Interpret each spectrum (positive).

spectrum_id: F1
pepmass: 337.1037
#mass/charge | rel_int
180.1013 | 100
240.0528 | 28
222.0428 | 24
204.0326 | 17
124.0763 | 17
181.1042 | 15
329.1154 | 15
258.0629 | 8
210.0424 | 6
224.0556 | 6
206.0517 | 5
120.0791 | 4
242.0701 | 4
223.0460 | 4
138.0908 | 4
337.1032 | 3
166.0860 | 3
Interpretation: Ion formula C18H18NaO5+; adduct and structure open. This ion alone may not settle the call. Some main peaks are unassigned, so the spectrum may be mixed. It comes off at 5.4 min.

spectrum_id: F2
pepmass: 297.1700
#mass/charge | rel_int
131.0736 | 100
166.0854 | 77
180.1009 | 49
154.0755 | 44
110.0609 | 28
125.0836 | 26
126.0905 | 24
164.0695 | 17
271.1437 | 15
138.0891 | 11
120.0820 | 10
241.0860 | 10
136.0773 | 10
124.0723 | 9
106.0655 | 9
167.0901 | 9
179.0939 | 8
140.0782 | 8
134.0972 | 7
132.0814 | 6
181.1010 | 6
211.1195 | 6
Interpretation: Fragments with one fitting formula: 134.0972 C9H12N+, 132.0814 C9H10N+, 106.0655 C7H8N+. Candidate ion formulas, none certain: C17H21N4O+ 0.45. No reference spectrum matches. It comes off at 5.3 min.

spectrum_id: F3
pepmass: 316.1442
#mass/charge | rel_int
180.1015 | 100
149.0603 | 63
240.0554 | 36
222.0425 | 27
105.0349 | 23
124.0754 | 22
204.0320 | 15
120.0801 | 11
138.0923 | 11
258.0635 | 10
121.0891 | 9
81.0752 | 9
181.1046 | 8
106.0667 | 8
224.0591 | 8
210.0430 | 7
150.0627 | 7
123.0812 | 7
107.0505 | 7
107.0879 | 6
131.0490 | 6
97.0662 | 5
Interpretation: Fragments with one fitting formula: 123.0812 C8H11O+, 120.0801 C8H10N+. No formula scored well. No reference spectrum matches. It comes off at 5.3 min.

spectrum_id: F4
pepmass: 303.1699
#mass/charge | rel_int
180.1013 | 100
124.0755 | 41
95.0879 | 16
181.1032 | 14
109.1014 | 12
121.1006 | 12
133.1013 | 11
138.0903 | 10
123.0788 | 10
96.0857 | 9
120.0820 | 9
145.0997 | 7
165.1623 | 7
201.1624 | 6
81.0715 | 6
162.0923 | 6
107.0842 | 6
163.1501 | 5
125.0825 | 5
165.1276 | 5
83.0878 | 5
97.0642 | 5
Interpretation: Ion C17H23N2O3+, likely [M+H]+ of C17H22N2O3; structure open. This scan alone may not settle the call. Estimated probability 0.70. It comes off at 5.4 min.
Assigned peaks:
- 180.1013: C10H14NO2+
- 165.1276: C11H17O+
- 138.0903: C8H12NO+
- 133.1013: C10H13+
- 124.0755: C7H10NO+
- 121.1006: C9H13+
- 109.1014: C8H13+
- 97.0642: C6H9O+

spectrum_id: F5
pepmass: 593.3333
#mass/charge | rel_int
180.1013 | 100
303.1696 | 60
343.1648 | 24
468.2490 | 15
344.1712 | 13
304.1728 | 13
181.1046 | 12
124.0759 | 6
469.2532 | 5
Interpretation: Tentatively Urobilinogen, CCC1=C(C)C(Cc2[nH]c(Cc3[nH]c(CC4NC(=O)C(C)=C4CC)c(C)c3CCC(=O)O)c(CCC(=O)O)c2C)NC1=O (C33H44N4O6, [M+H]+). Estimated probability 0.65. It comes off at 5.3 min.
Assigned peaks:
- 468.2490: C26H34N3O5+
- 344.1712: C19H24N2O4+•
- 343.1648: C19H23N2O4+
- 303.1696: C17H23N2O3+
- 180.1013: C10H14NO2+
- 124.0759: C7H10NO+
Candidates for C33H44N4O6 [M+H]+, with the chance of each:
- 65% Urobilinogen, CCC1=C(C)C(Cc2[nH]c(Cc3[nH]c(CC4NC(=O)C(C)=C4CC)c(C)c3CCC(=O)O)c(CCC(=O)O)c2C)NC1=O
- 6% CCC1=C(C)C(Cc2[nH]c(Cc3[nH]c(CC4NC(=O)C(CC)=C4C)c(C)c3CCC(=O)O)c(CCC(=O)O)c2C)NC1=O
- 29% none of these

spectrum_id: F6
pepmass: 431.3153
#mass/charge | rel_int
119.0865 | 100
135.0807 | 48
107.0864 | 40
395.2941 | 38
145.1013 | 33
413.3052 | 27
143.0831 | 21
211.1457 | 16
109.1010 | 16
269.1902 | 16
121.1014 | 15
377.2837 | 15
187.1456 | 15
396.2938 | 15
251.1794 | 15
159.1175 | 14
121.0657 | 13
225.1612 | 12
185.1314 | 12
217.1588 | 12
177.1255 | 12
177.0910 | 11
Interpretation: Ion formula C27H43O4+; adduct and structure open. Estimated probability 0.99. It comes off at 5.8 min.
Assigned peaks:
- 413.3052: C27H41O3+ (H2O lost)
- 395.2941: C27H39O2+ (2 H2O lost)
- 377.2837: C27H37O+ (3 H2O lost)
- 269.1902: C19H25O+
- 217.1588: C15H21O+
- 185.1314: C14H17+
- 177.0910: C11H13O2+
- 159.1175: C12H15+
- 145.1013: C11H13+
- 135.0807: C9H11O+
- 121.1014: C9H13+
- 109.1010: C8H13+
- 107.0864: C8H11+

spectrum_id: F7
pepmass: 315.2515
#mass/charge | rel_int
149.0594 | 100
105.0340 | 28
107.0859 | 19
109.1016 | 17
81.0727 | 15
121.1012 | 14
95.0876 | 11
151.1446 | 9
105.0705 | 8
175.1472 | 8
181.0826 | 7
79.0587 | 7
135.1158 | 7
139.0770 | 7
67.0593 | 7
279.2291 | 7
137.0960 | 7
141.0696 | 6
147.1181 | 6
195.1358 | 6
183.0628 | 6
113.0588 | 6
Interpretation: Ion formula C18H35O4+; adduct and structure open. This scan alone may not settle the call. It comes off at 5.9 min.

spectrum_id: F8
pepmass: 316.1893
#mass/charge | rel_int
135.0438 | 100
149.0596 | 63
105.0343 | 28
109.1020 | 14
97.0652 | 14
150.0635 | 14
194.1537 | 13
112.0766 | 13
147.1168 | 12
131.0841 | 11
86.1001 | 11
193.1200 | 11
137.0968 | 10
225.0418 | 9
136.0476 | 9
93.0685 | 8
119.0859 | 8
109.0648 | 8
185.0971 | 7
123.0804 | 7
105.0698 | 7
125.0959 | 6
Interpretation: Ion formula probably C19H26NO3+. Likely class: Benzodioxoles. Estimated probability 0.56. It comes off at 6.2 min.
Assigned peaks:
- 194.1537: C12H20NO+
- 149.0596: C9H9O2+
- 147.1168: C11H15+
- 137.0968: C9H13O+
- 135.0438: C8H7O2+
- 125.0959: C8H13O+
- 123.0804: C8H11O+
- 119.0859: C9H11+
- 112.0766: C6H10NO+
- 109.1020: C8H13+
- 109.0648: C7H9O+
- 105.0698: C8H9+
- 105.0343: C7H5O+
- 97.0652: C6H9O+

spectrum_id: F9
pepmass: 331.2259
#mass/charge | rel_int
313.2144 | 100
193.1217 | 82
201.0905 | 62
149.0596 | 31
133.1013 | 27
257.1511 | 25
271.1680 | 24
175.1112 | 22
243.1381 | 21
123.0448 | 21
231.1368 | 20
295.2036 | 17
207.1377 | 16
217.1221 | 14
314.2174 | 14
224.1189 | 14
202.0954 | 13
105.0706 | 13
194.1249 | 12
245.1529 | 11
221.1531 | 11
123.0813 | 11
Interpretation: Tentatively 11-Hydroxy-THC, CCCCCc1cc(O)c2c(c1)OC(C)(C)C1CCC(CO)=CC21 or a related isomer (C21H30O3, [M+H]+). Estimated probability 0.68. It comes off at 6.6 min.
Assigned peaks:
- 313.2144: C21H29O2+ (H2O lost)
- 271.1680: C18H23O2+ (C3H8O lost)
- 245.1529: C16H21O2+ (C5H10O lost)
- 243.1381: C16H19O2+ (C5H12O lost)
- 231.1368: C15H19O2+
- 221.1531: C14H21O2+
- 217.1221: C14H17O2+
- 207.1377: C13H19O2+
- 201.0905: C13H13O2+
- 193.1217: C12H17O2+
- 175.1112: C12H15O+
- 149.0596: C9H9O2+
- 133.1013: C10H13+
- 123.0813: C8H11O+
- 123.0448: C7H7O2+
- 105.0706: C8H9+
Candidates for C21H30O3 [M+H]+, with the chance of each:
- 37% 11-Hydroxy-THC, CCCCCc1cc(O)c2c(c1)OC(C)(C)C1CCC(CO)=CC21
- 18% 7-Hydroxycannabidiol, C=C(C)C1CCC(CO)=CC1c1c(O)cc(CCCCC)cc1O
- 11% 8-Hydroxy-delta-9-THC, CCCCCc1cc(O)c2c(c1)OC(C)(C)C1CC(O)C(C)=CC21
- 9% 6beta-hydroxycannabidiol, C=C(C)C1CC(O)C(C)=CC1c1c(O)cc(CCCCC)cc1O
- 4% CCCCCc1cc(O)c2c(c1)OC(C)(C)C1CC=C(C)C(O)C21
- 21% none of these

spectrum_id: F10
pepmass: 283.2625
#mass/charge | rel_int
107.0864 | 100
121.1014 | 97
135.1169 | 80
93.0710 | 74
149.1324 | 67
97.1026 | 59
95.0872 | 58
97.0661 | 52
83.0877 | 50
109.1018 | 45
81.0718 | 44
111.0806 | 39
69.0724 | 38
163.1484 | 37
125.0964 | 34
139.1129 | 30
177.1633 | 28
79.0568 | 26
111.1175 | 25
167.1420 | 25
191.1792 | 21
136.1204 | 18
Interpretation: Ion formula C18H35O2+; adduct and structure open. This scan alone may not settle the call. Estimated probability 0.98. It comes off at 7.1 min.
Assigned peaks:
- 167.1420: C11H19O+
- 149.1324: C11H17+
- 135.1169: C10H15+
- 125.0964: C8H13O+
- 121.1014: C9H13+
- 111.1175: C8H15+
- 111.0806: C7H11O+
- 109.1018: C8H13+
- 107.0864: C8H11+

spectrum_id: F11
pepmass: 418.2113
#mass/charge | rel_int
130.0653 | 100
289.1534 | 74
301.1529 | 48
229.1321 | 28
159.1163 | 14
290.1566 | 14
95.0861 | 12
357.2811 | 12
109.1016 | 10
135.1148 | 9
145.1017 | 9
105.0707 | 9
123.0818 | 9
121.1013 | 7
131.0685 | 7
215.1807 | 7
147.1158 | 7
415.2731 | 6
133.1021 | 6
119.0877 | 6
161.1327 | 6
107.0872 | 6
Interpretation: Ion C25H28N3O3+, likely [M+H]+ of C25H27N3O3; structure open. Estimated probability 0.83. It comes off at 5.5 min.
Assigned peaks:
- 301.1529: C17H21N2O3+
- 289.1534: C16H21N2O3+
- 229.1321: C14H17N2O+
- 161.1327: C12H17+
- 159.1163: C12H15+
- 147.1158: C11H15+
- 145.1017: C11H13+
- 130.0653: C9H8N+
- 121.1013: C9H13+
- 109.1016: C8H13+
- 105.0707: C8H9+
- 95.0861: C7H11+

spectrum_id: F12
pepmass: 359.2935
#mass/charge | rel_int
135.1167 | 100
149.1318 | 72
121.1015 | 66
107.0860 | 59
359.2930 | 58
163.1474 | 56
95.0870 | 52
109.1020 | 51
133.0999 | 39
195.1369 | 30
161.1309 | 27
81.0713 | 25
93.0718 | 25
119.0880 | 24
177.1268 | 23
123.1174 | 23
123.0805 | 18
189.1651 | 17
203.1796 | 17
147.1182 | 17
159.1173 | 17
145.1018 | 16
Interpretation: Tentatively Lithocholic acid, CC(CCC(=O)O)C1CCC2C3CCC4CC(O)CCC4(C)C3CCC12C (C24H40O3, [M+H-H2O]+). Estimated probability 0.59. It comes off at 6.8 min.
Assigned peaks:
- 359.2930: C24H39O2+ (precursor)
- 203.1796: C15H23+
- 195.1369: C12H19O2+
- 177.1268: C12H17O+
- 163.1474: C12H19+
- 159.1173: C12H15+
- 149.1318: C11H17+
- 145.1018: C11H13+
- 135.1167: C10H15+
- 123.1174: C9H15+
- 123.0805: C8H11O+
- 121.1015: C9H13+
- 109.1020: C8H13+
- 107.0860: C8H11+
Candidates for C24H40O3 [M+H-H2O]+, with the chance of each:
- 59% Lithocholic acid, CC(CCC(=O)O)C1CCC2C3CCC4CC(O)CCC4(C)C3CCC12C
- 4% CC(CCC(=O)O)C1CCC2C3CCC4CCCC(O)C4(C)C3CCC12C
- 3% 7alpha-Hydroxy-5beta-cholan-24-oic Acid, CC(CCC(=O)O)C1CCC2C3C(O)CC4CCCCC4(C)C3CCC12C
- 34% none of these

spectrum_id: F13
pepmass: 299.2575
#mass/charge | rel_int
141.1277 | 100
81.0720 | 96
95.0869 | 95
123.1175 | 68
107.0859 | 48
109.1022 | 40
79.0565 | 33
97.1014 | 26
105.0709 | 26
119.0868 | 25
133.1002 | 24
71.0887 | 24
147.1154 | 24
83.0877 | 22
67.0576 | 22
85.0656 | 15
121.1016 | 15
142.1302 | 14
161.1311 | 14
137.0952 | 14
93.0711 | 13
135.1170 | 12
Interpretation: Fragments with one fitting formula: 141.1277 C9H17O+, 123.1175 C9H15+, 97.1014 C7H13+. No formula scored well. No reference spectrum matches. It comes off at 7.3 min.

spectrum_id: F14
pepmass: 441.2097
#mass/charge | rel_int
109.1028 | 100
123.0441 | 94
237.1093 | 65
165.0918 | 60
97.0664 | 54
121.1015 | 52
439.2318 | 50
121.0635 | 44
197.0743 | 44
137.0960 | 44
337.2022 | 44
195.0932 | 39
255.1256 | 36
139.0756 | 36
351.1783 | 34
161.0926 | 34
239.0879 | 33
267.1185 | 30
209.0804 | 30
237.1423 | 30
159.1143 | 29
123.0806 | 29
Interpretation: Fragments with one fitting formula: 137.0960 C9H13O+, 123.0806 C8H11O+, 123.0441 C7H7O2+, 121.1015 C9H13+. No formula scored well. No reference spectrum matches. It comes off at 7.6 min.

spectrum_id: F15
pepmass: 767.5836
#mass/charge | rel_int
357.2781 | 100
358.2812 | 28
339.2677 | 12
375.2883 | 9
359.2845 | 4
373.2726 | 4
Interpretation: Tentatively CC(CCC(=O)OC1CCC2(C)C(CCC3C2CC(O)C2(C)C(C(C)CCC(=O)O)CCC32)C1)C1CCC2C3CCC4CC(O)CCC4(C)C3CC(O)C12C or a related isomer (C48H78O7, [M+H]+). Estimated probability 0.52. It comes off at 5.6 min.
Assigned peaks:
- 375.2883: C24H39O3+
- 357.2781: C24H37O2+
- 339.2677: C24H35O+
Candidates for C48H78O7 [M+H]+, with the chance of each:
- 12% CC(CCC(=O)OC1CCC2(C)C(C1)CC(O)C1C2CCC2(C)C(C(C)CCC(=O)O)CCC12)C1CCC2C3C(O)CC4CC(O)CCC4(C)C3CCC12C
- 8% CC(CCC(=O)OC1CCC2(C)C(CCC3C2CC(O)C2(C)C(C(C)CCC(=O)O)CCC32)C1)C1CCC2C3CCC4CC(O)CCC4(C)C3CC(O)C12C
- 3% CC(CCC(=O)O)C1CCC2C3C(O)CC4CC(OC(=O)CCC(C)C5CCC6C7CCC8CC(O)CCC8(C)C7CC(O)C56C)CCC4(C)C3CCC12C
- 3% CC(CCC(=O)OC1CCC2(C)C(C1)CC(O)C1C2CCC2(C)C(C(C)CCC(=O)O)CCC12)C1CCC2C3CC(O)C4CC(O)CCC4(C)C3CCC12C
- 3% CC(CCC(=O)OC1CC2CC(O)CCC2(C)C2CCC3(C)C(C(C)CCC(=O)O)CCC3C12)C1CCC2C3C(O)CC4CC(O)CCC4(C)C3CCC12C
- 71% none of these

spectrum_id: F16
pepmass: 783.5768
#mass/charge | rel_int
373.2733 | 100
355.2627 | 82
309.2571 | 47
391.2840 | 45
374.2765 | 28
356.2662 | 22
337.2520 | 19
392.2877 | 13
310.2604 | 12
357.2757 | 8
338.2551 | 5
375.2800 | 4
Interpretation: Tentatively CC(CCC(=O)O)C1CCC2C3C(O)CC4CC(OC(=O)CCC(C)C5CCC6C7C(O)CC8CC(O)CCC8(C)C7CC(O)C56C)CCC4(C)C3CCC12C or a related isomer (C48H78O8, [M+H]+). This scan alone may not settle the call. Estimated probability 0.50. It comes off at 5.7 min.
Assigned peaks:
- 391.2840: C24H39O4+
- 373.2733: C24H37O3+
- 355.2627: C24H35O2+
- 337.2520: C24H33O+
- 309.2571: C23H33+
Candidates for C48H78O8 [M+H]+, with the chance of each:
- 27% CC(CCC(=O)O)C1CCC2C3C(O)CC4CC(OC(=O)CCC(C)C5CCC6C7C(O)CC8CC(O)CCC8(C)C7CC(O)C56C)CCC4(C)C3CCC12C
- 7% CC(CCC(=O)OC1CCC2(C)C(C1)CC(O)C1C2CC(O)C2(C)C(C(C)CCC(=O)O)CCC12)C1CCC2C3CCC4CC(O)CCC4(C)C3CC(O)C12C
- 5% CC(CCC(=O)OC1CCC2(C)C(C1)CC(O)C1C2CC(O)C2(C)C(C(C)CCC(=O)O)CCC12)C1CCC2C3C(O)CC4CC(O)CCC4(C)C3CCC12C
- 61% none of these

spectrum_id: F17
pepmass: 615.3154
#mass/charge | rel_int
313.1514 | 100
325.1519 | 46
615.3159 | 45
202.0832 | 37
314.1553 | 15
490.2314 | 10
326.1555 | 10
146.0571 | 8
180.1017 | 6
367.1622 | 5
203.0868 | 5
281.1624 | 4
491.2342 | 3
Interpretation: [M+Na]+ of C33H44N4O6, probably Urobilinogen, CCC1=C(C)C(Cc2[nH]c(Cc3[nH]c(CC4NC(=O)C(C)=C4CC)c(C)c3CCC(=O)O)c(CCC(=O)O)c2C)NC1=O. Estimated probability 0.72. It comes off at 5.3 min.
Assigned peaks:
- 615.3159: C33H44N4NaO6+ (precursor)
- 281.1624: C16H22N2NaO+
- 202.0832: C10H13NNaO2+
- 180.1017: C10H14NO2+
- 146.0571: C7H9NNaO+
Candidates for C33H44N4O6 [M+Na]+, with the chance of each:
- 72% Urobilinogen, CCC1=C(C)C(Cc2[nH]c(Cc3[nH]c(CC4NC(=O)C(C)=C4CC)c(C)c3CCC(=O)O)c(CCC(=O)O)c2C)NC1=O
- 8% CCC1=C(C)C(Cc2[nH]c(Cc3[nH]c(CC4NC(=O)C(CC)=C4C)c(C)c3CCC(=O)O)c(CCC(=O)O)c2C)NC1=O
- 20% none of these

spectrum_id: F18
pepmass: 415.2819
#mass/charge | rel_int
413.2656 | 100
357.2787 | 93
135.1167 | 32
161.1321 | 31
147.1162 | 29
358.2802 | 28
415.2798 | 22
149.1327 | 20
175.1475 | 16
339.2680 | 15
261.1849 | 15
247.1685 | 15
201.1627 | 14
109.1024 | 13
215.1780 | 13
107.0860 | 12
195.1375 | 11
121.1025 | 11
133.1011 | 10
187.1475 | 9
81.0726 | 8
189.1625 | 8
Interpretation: Ion formula C24H40NaO4+; adduct and structure open. Likely class: Steroids and steroid derivatives. Estimated probability 1.00. It comes off at 5.7 min.
Assigned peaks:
- 415.2798: C24H40NaO4+ (precursor)
- 357.2787: C24H37O2+ (H3NaO2 lost)
- 339.2680: C24H35O+ (H5NaO3 lost)
- 261.1849: C17H25O2+
- 247.1685: C16H23O2+
- 201.1627: C15H21+
- 195.1375: C12H19O2+
- 187.1475: C14H19+
- 175.1475: C13H19+
- 161.1321: C12H17+
- 149.1327: C11H17+
- 147.1162: C11H15+
- 135.1167: C10H15+
- 133.1011: C10H13+
- 107.0860: C8H11+

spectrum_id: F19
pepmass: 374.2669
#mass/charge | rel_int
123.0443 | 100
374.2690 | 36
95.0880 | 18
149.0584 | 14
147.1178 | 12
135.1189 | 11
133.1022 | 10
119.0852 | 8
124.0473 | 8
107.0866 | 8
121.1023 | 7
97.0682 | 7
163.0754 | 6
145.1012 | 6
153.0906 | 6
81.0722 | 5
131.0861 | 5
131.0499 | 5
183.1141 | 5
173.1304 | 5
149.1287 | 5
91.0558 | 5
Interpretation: Ion formula C23H36NO3+; adduct and structure open. This scan alone may not settle the call. Estimated probability 0.98. It comes off at 6.5 min.
Assigned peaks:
- 374.2690: C23H36NO3+ (precursor)
- 163.0754: C10H11O2+
- 153.0906: C9H13O2+
- 145.1012: C11H13+
- 131.0861: C10H11+
- 131.0499: C9H7O+
- 123.0443: C7H7O2+
- 119.0852: C9H11+

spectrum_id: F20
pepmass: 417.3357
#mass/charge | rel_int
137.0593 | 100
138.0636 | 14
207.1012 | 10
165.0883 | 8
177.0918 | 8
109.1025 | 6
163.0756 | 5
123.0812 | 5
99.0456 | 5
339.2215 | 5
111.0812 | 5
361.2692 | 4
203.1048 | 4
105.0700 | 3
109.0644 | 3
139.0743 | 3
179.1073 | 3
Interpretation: Ion C27H45O3+, likely [M+H]+ of C27H44O3; structure open. Estimated probability 0.76. It comes off at 7.2 min.
Assigned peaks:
- 207.1012: C12H15O3+
- 177.0918: C11H13O2+
- 163.0756: C10H11O2+
- 137.0593: C8H9O2+
- 123.0812: C8H11O+
- 111.0812: C7H11O+

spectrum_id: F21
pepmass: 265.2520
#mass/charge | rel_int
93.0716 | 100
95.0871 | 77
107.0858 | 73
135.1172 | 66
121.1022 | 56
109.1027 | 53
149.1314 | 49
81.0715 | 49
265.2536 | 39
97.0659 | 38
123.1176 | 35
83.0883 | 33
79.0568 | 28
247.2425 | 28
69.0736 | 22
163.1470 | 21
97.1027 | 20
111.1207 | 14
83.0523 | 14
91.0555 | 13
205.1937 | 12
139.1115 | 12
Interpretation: Ion formula C18H33O+; adduct and structure open. This ion alone may not settle the call. Some main peaks are unassigned, so the spectrum may be mixed. It comes off at 7.1 min.

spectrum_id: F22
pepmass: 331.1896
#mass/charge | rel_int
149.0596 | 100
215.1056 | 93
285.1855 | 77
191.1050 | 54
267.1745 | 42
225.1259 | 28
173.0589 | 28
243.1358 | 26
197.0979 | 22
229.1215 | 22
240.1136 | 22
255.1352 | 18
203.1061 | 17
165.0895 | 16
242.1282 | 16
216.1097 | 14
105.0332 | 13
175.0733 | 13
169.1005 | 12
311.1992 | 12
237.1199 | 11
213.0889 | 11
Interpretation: Tentatively Carnosol, CC(C)c1cc2c(c(O)c1O)C13CCCC(C)(C)C1CC2OC3=O or a related isomer (C20H26O4, [M+H]+). Estimated probability 0.56. It comes off at 6.1 min.
Assigned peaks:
- 285.1855: C19H25O2+ (CH2O2 lost)
- 267.1745: C19H23O+ (CH2O2 + H2O lost)
- 240.1136: C16H16O2+•
- 229.1215: C15H17O2+
- 215.1056: C14H15O2+
- 203.1061: C13H15O2+
- 173.0589: C11H9O2+
- 169.1005: C13H13+
- 149.0596: C9H9O2+
- 105.0332: C7H5O+
Candidates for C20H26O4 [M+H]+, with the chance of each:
- 35% Carnosol, CC(C)c1cc2c(c(O)c1O)C13CCCC(C)(C)C1CC2OC3=O
- 7% CC(C)c1cc(O)c2c(c1O)C1CC3C(C)(C)CCCC23C(=O)O1
- 6% CC(C)c1cc2c(c(O)c1O)C1C3CCC(C)(C)C1CC2OC3=O
- 5% CC(C)c1cc2c(c(O)c1O)C13CCCC(C)(COC1=O)C3CC2
- 4% CC(C)C1=CC(=O)C2=C(CCC3C(C)(C)CCCC23C(=O)O)C1=O
- 43% none of these

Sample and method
Organism or sample type: Homo sapiens
Instrument: maXis
Preparation in this study: Fecal extracts analysed by C18 reversed-phase UHPLC with positive-mode LC-MS/MS on a Bruker maXis Impact.
Method: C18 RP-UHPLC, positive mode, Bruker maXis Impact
Material: feces
Treatment: baseline before ketone supplementation
Time: baseline
Dataset: OSU - STAK - Human Fecal Samples - Ketone Supplementation
